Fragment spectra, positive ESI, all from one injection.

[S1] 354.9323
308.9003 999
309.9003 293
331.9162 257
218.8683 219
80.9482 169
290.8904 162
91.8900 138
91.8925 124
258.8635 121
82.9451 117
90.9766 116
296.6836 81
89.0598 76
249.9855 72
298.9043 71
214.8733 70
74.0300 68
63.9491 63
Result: Likely inorganic or metal-containing ion. Retention time: 8.2 min.

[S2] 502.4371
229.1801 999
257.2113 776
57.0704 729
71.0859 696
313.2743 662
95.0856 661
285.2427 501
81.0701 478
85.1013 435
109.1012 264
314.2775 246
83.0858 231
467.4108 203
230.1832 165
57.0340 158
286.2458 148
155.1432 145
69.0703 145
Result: Low-mass fragments fit 155.1432 C10H19O+, 109.1012 C8H13+, 95.0856 C7H11+, 85.1013 C6H13+, 83.0858 C6H11+, 81.0701 C6H9+, 71.0859 C5H11+, 69.0703 C5H9+. Retention time: 8.0 min.

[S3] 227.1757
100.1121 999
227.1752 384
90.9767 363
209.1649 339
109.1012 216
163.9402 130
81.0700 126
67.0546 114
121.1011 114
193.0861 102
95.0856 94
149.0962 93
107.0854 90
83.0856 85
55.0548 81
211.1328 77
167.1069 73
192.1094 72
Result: Tentative composition C12H23N2O2+. Retention time: 9.9 min.
Ranked candidates for C12H22N2O2 [M+H]+: 1,8-diazacyclotetradecane-2,7-dione, O=C1CCCCC(=O)NCCCCCCN1, p=14% | 3-(2-methylbutyl)-6-propan-2-ylpiperazine-2,5-dione, CCC(C)CC1NC(=O)C(C(C)C)NC1=O, p=4% | 3-pentyl-6-propan-2-ylpiperazine-2,5-dione, CCCCCC1NC(=O)C(C(C)C)NC1=O, p=4% | not listed, p=78%
Fragment ions: 227.1752 = C12H23N2O2+ (precursor) | 209.1649 = C12H21N2O+ | 167.1069 = C10H15O2+ | 149.0962 = C10H13O+ | 121.1011 = C9H13+ | 109.1012 = C8H13+ | 107.0854 = C8H11+ | 100.1121 = C6H14N+ | 95.0856 = C7H11+ | 83.0856 = C6H11+ | 81.0700 = C6H9+ | 67.0546 = C5H7+ | 55.0548 = C4H7+

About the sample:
Organism: Homo sapiens
Acquired on: Q Exactive
Study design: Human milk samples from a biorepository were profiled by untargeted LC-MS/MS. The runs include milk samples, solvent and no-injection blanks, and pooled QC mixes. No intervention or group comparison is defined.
Material: human milk
Repository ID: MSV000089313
